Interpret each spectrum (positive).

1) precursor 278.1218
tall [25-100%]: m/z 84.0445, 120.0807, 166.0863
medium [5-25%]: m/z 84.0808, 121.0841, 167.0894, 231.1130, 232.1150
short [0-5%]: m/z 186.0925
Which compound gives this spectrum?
By mass alone: 120.0807 C8H10N+, 84.0808 C5H10N+, 84.0445 C4H6NO+. Tentative formulas, best first: C11H20NO7+, score 0.22; C15H20NO2S+, score 0.13. Elutes at 1.1 min.

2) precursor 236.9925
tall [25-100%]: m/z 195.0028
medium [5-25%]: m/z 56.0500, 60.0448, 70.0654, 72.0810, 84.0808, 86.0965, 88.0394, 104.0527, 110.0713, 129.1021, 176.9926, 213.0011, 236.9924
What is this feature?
By mass alone: 88.0394 C3H6NO2+, 56.0500 C3H6N+. Elutes at 0.3 min.

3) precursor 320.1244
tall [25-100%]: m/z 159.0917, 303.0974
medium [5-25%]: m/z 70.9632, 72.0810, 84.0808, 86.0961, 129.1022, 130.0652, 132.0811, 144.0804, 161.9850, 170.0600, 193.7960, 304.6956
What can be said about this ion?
[M+H]+ of C15H17N3O5; a weak lead is Tryptophyl-Aspartate, NC(Cc1c[nH]c2ccccc12)C(=O)NC(CC(=O)O)C(=O)O or something close to it. Elutes at 0.7 min.
Assigned peaks: 72.0810 C4H10N+; 84.0808 C5H10N+; 86.0961 C5H12N+; 129.1022 C6H13N2O+; 130.0652 C9H8N+; 132.0811 C9H10N+; 144.0804 C10H10N+; 159.0917 C10H11N2+; 170.0600 C11H8NO+; 303.0974 C15H15N2O5+
Ranked candidates for C15H17N3O5 [M+H]+: Tryptophyl-Aspartate, NC(Cc1c[nH]c2ccccc12)C(=O)NC(CC(=O)O)C(=O)O 69%; none of these 31%

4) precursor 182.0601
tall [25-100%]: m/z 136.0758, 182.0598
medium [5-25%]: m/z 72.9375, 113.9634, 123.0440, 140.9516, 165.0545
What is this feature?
Ion formula C12H8NO+; adduct and structure open. Another ion of the same compound would help confirm this. Elutes at 0.8 min.

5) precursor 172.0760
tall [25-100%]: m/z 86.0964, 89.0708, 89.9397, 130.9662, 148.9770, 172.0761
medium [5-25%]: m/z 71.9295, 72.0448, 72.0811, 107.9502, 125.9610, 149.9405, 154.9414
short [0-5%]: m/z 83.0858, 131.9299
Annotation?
Ion formula C11H10NO+; adduct and structure open. Possibly formed in the source. Much of the strong signal is not assigned to this ion. Elutes at 0.8 min.

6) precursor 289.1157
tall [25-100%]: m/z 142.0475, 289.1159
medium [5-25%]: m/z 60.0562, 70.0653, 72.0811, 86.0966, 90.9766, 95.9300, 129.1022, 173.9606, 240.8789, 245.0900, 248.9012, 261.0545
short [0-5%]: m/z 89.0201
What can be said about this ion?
[M+Na]+ of C13H18N2O4; probably H-Thr-Phe-OH, CC(O)C(N)C(=O)NC(Cc1ccccc1)C(=O)O or a near isomer. Elutes at 1.0 min.
Assigned peaks: 70.0653 C4H8N+; 72.0811 C4H10N+; 86.0966 C5H12N+; 129.1022 C6H13N2O+; 142.0475 C4H9NNaO3+; 245.0900 C11H14N2NaO3+; 289.1159 C13H18N2NaO4+ precursor
Ranked candidates for C13H18N2O4 [M+Na]+: H-Thr-Phe-OH, CC(O)C(N)C(=O)NC(Cc1ccccc1)C(=O)O 86%; none of these 14%

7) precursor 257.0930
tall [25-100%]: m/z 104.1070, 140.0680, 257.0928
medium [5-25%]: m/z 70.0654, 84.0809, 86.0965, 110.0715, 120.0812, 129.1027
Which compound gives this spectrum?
By mass alone: 120.0812 C8H10N+, 104.1070 C5H14NO+, 70.0654 C4H8N+. Elutes at 0.8 min.

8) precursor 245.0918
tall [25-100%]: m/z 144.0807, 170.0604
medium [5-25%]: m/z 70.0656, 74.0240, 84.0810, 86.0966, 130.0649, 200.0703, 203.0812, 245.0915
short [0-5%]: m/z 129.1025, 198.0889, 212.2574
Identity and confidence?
Ion formula probably C13H13N2O3+. This spectrum alone may not be enough to confirm it. Elutes at 1.1 min.
Assigned peaks: 70.0656 C4H8N+; 74.0240 C2H4NO2+; 130.0649 C9H8N+; 144.0807 C10H10N+; 170.0604 C11H8NO+; 200.0703 C12H10NO2+; 203.0812 C11H11N2O2+; 245.0915 C13H13N2O3+ precursor

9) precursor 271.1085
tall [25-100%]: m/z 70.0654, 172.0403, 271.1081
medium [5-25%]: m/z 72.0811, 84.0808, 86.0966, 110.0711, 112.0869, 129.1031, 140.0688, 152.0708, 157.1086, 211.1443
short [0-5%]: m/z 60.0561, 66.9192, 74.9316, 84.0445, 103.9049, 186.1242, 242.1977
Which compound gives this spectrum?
By mass alone: 152.0708 C8H10NO2+, 110.0711 C5H8N3+, 86.0966 C5H12N+, 84.0808 C5H10N+, 84.0445 C4H6NO+, 72.0811 C4H10N+, 70.0654 C4H8N+. Elutes at 0.5 min.

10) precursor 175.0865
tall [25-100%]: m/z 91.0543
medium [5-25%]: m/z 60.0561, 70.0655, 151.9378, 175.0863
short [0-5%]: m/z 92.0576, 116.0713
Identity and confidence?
Tentative formulas, best first: C10H11N2O+, score 0.85. Top candidate: [M+H]+ of C10H10N2O. If C10H11N2O+: peaks explained: 91.0543 C7H7+, 70.0655 C4H8N+. Elutes at 1.0 min.

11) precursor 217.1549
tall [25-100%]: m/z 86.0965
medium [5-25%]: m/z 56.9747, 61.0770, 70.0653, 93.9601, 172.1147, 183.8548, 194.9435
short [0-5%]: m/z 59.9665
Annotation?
Ion formula probably C10H21N2O3+. This spectrum alone may not be enough to confirm it. Elutes at 1.1 min.
Assigned peaks: 61.0770 C2H9N2+; 70.0653 C4H8N+; 86.0965 C5H12N+

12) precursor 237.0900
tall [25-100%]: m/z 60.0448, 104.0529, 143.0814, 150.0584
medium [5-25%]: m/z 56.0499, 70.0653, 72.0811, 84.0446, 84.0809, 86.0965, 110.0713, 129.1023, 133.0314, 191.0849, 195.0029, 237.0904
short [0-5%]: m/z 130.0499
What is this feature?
[M+H]+ of C8H16N2O4S; a weak lead is Serylmethionine, CSCCC(NC(=O)C(N)CO)C(=O)O or something close to it. Likely class: Carboxylic acids and derivatives. Elutes at 0.4 min.
Assigned peaks: 56.0499 C3H6N+; 60.0448 C2H6NO+; 70.0653 C4H8N+; 72.0811 C4H10N+; 84.0446 C4H6NO+; 84.0809 C5H10N+; 86.0965 C5H12N+; 104.0529 C4H10NS+; 129.1023 C6H13N2O+; 130.0499 C5H8NO3+; 133.0314 C5H9O2S+; 143.0814 C6H11N2O2+; 150.0584 C5H12NO2S+; 191.0849 C7H15N2O2S+; 237.0904 C8H17N2O4S+ precursor
Ranked candidates for C8H16N2O4S [M+H]+: Serylmethionine, CSCCC(NC(=O)C(N)CO)C(=O)O 60%; none of these 40%

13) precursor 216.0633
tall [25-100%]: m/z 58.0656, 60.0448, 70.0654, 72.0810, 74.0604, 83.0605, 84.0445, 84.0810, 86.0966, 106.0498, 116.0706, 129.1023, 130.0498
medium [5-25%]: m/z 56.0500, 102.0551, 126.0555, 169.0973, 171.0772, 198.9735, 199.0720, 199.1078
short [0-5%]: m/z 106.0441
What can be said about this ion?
Ion formula probably C5H15NO6P+. This spectrum alone may not be enough to confirm it. Elutes at 0.3 min.
Assigned peaks: 56.0500 C3H6N+; 58.0656 C3H8N+; 60.0448 C2H6NO+; 70.0654 C4H8N+; 72.0810 C4H10N+; 74.0604 C3H8NO+; 84.0445 C4H6NO+; 84.0810 C5H10N+; 86.0966 C5H12N+; 102.0551 C4H8NO2+; 106.0498 C3H8NO3+; 116.0706 C5H10NO2+; 130.0498 C5H8NO3+
Ranked candidates for C5H14NO6P [M+H]+: glycerol-3-phosphoethanolamine, NCCOP(=O)(O)OCC(O)CO 46%; none of these 54%

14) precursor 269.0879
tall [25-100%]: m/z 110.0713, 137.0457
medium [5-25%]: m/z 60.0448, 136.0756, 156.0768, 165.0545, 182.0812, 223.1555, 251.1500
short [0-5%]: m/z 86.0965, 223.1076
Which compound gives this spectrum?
[M+H]+ of C10H12N4O5, probably Inosine, O=c1nc[nH]c2c1ncn2C1OC(CO)C(O)C1O. Likely class: Purine nucleosides. Elutes at 0.4 min.
Assigned peaks: 60.0448 C2H6NO+; 110.0713 C5H8N3+; 136.0756 C8H10NO+; 137.0457 C5H5N4O+ from *n1cnc2c(=O)nc[nH]c21; 156.0768 C6H10N3O2+; 182.0812 C9H12NO3+
Ranked candidates for C10H12N4O5 [M+H]+: Inosine, O=c1nc[nH]c2c1ncn2C1OC(CO)C(O)C1O 78%; Allopurinol riboside, OCC1OC(n2ncc3c(O)ncnc32)C(O)C1O 4%; none of these 18%

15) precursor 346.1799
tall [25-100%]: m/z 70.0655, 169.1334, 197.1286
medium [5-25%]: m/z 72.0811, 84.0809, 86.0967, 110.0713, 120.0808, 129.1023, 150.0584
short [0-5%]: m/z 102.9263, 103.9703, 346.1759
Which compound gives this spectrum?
[M+H]+ of C15H27N3O4S; probably Pro-Val-Met, CSCCC(NC(=O)C(NC(=O)C1CCCN1)C(C)C)C(=O)O or a near isomer. Likely class: Carboxylic acids and derivatives. Elutes at 1.2 min.
Assigned peaks: 70.0655 C4H8N+; 72.0811 C4H10N+; 84.0809 C5H10N+; 86.0967 C5H12N+; 110.0713 C5H8N3+; 120.0808 C8H10N+; 129.1023 C6H13N2O+; 150.0584 C5H12NO2S+; 169.1334 C9H17N2O+; 197.1286 C10H17N2O2+; 346.1759 C15H28N3O4S+ precursor
Ranked candidates for C15H27N3O4S [M+H]+: Pro-Val-Met, CSCCC(NC(=O)C(NC(=O)C1CCCN1)C(C)C)C(=O)O 72%; none of these 28%

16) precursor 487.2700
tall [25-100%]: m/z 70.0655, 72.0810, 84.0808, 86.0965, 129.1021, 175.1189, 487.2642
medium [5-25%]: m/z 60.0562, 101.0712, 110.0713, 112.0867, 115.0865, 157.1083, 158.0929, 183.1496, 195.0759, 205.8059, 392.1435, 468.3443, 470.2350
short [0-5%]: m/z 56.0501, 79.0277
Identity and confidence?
By mass alone: 157.1083 C6H13N4O+, 129.1021 C6H13N2O+, 115.0865 C5H11N2O+, 112.0867 C5H10N3+, 101.0712 C4H9N2O+, 86.0965 C5H12N+, 84.0808 C5H10N+, 72.0810 C4H10N+, 70.0655 C4H8N+. Tentative formulas, best first: C29H35N4O3+, score 0.08. Elutes at 0.5 min.

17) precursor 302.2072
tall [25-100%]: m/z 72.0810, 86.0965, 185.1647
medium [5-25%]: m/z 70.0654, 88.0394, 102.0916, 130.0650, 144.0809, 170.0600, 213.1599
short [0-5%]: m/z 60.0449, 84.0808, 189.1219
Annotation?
[M+H]+ of C14H27N3O4; a weak lead is Ile-Val-Ala, CCC(C)C(N)C(=O)NC(C(=O)NC(C)C(=O)O)C(C)C or something close to it. Elutes at 0.7 min.
Assigned peaks: 60.0449 C2H6NO+; 70.0654 C4H8N+; 72.0810 C4H10N+; 84.0808 C5H10N+; 86.0965 C5H12N+; 88.0394 C3H6NO2+; 102.0916 C5H12NO+; 130.0650 C9H8N+; 144.0809 C10H10N+; 185.1647 C10H21N2O+; 213.1599 C11H21N2O2+
Ranked candidates for C14H27N3O4 [M+H]+: Ile-Val-Ala, CCC(C)C(N)C(=O)NC(C(=O)NC(C)C(=O)O)C(C)C 24%; Val-Ile-Ala, CCC(C)C(NC(=O)C(N)C(C)C)C(=O)NC(C)C(=O)O 4%; Leu-Val-Ala, CC(C)CC(N)C(=O)NC(C(=O)NC(C)C(=O)O)C(C)C 3%; none of these 69%

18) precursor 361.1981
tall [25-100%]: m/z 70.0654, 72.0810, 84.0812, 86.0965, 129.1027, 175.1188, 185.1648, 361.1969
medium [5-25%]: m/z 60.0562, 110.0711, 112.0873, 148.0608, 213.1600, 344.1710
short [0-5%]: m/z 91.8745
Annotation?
Ion formula probably C17H25N6O3+. Likely class: Carboxylic acids and derivatives. Elutes at 0.7 min.
Assigned peaks: 70.0654 C4H8N+; 72.0810 C4H10N+; 84.0812 C5H10N+; 86.0965 C5H12N+; 110.0711 C5H8N3+; 112.0873 C5H10N3+; 129.1027 C6H13N2O+; 148.0608 C6H6N5+; 175.1188 C6H15N4O2+; 185.1648 C10H21N2O+; 213.1600 C11H21N2O2+; 344.1710 C17H22N5O3+; 361.1969 C17H25N6O3+ precursor
Ranked candidates for C17H24N6O3 [M+H]+: N=C(N)NCCCC(N)C(=O)NC(Cc1c[nH]c2ccccc12)C(=O)O 39%; tryptophylarginine, NC(N)=NCCCC(NC(=O)C(N)Cc1c[nH]c2ccccc12)C(=O)O 3%; none of these 58%

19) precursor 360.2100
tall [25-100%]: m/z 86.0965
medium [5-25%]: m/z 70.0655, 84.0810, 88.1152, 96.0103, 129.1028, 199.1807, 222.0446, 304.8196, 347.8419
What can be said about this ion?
Tentative formulas, best first: C20H30N3OS+, score 0.75. Top candidate: [M+H]+ of C20H29N3OS. If C20H30N3OS+: assigned ions: 199.1807 C11H23N2O+, 129.1028 C6H13N2O+, 86.0965 C5H12N+, 84.0810 C5H10N+, 70.0655 C4H8N+. Elutes at 1.0 min.

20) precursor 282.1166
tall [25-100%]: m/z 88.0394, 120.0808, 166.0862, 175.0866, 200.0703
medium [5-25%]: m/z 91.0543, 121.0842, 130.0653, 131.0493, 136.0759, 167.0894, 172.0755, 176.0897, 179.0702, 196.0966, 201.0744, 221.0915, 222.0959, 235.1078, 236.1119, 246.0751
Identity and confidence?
[M+H]+ of C13H16N2O5; probably Asp-Phe, NC(CC(=O)O)C(=O)NC(Cc1ccccc1)C(=O)O or a near isomer. Likely class: Carboxylic acids and derivatives. The selected precursor is its M+1 isotope peak. Elutes at 1.0 min.

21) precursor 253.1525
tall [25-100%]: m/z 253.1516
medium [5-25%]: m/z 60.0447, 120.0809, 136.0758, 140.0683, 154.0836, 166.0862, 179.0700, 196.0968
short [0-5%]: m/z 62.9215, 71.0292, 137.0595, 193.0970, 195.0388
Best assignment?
Ion C11H22N2NaO3+, likely [M+Na]+ of C11H22N2O3; structure open. Likely class: Carboxylic acids and derivatives. Elutes at 1.1 min.
Assigned peaks: 60.0447 C2H6NO+; 120.0809 C8H10N+; 136.0758 C8H10NO+; 137.0595 C8H9O2+; 140.0683 C5H11NNaO2+; 154.0836 C6H13NNaO2+; 166.0862 C9H12NO2+; 253.1516 C11H22N2NaO3+ precursor

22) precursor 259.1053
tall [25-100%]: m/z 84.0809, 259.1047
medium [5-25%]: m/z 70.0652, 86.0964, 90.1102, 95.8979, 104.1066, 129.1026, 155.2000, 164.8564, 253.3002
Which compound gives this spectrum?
Ion formula probably C12H16N2NaO3+. Elutes at 1.4 min.
Assigned peaks: 70.0652 C4H8N+; 84.0809 C5H10N+; 86.0964 C5H12N+; 129.1026 C6H13N2O+; 259.1047 C12H16N2NaO3+ precursor

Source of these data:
Source: Rattus
Instrument: Q Exactive
Preparation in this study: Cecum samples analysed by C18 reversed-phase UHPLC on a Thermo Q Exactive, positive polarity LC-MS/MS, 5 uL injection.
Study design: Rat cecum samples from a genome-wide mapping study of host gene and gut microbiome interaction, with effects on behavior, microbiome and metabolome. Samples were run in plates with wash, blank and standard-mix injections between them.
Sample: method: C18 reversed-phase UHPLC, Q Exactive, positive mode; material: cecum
Study: SEED - Rat Cecum
